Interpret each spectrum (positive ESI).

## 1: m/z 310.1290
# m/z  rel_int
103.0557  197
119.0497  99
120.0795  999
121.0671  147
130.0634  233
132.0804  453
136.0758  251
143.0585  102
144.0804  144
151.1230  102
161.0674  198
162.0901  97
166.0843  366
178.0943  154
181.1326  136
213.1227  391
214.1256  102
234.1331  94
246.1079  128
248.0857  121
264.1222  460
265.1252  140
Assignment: Ion formula probably C15H20NO6+. Observed at 0.6 min.
Candidates for C15H19NO6 [M+H]+, with the chance of each: CC(O)C(=O)NC(Cc1ccccc1)C(=O)OC(C)C(=O)O 10%; none of these 90%
Annotated peaks: 264.1222 C14H18NO4+ (CH2O2 lost); 162.0901 C10H12NO+; 144.0804 C10H10N+; 136.0758 C8H10NO+; 132.0804 C9H10N+; 120.0795 C8H10N+; 119.0497 C8H7O+

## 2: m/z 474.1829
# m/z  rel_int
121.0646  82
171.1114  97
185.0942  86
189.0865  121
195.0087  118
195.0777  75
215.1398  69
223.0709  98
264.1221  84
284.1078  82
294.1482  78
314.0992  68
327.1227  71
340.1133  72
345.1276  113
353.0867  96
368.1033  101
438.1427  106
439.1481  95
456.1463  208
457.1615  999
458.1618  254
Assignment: Formula: undetermined. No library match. Observed at 0.8 min.

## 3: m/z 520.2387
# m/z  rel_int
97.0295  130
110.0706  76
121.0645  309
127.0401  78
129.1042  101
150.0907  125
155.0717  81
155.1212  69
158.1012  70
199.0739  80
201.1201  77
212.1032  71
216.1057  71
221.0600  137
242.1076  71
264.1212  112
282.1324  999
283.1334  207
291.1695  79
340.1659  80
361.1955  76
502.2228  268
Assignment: Low-mass fragments fit 110.0706 C5H8N3+. Formula: undetermined. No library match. Observed at 0.8 min.

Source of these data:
Listed for the study as a whole: Homo sapiens, Rattus norvegicus
Acquired on: maXis
Preparation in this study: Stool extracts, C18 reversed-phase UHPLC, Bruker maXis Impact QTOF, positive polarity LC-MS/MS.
Material: stool
Method: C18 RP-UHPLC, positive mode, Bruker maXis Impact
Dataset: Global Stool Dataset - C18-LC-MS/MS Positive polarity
